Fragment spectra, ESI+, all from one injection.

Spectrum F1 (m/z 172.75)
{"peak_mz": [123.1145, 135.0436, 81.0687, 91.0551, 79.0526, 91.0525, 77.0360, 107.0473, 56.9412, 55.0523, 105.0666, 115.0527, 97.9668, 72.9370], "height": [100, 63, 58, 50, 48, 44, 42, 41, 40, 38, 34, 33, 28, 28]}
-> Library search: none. No formula scored well. Retention 741 s.

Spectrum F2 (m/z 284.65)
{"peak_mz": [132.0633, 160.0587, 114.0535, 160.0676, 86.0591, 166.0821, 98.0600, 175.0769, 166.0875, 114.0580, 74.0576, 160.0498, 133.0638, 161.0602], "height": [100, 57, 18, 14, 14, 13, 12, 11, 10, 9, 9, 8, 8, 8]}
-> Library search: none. No formula scored well. Retention 741 s.

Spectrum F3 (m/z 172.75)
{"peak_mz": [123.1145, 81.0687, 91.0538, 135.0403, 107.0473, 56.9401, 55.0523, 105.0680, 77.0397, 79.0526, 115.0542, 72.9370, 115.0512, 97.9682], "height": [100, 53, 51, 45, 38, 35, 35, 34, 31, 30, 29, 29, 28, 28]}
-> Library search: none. No formula scored well. Retention 742 s.

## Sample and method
Species named by the depositors: Water
Method: in-house method, reversed-phase LC-HRMS
Material: drinking water passive sampler extract
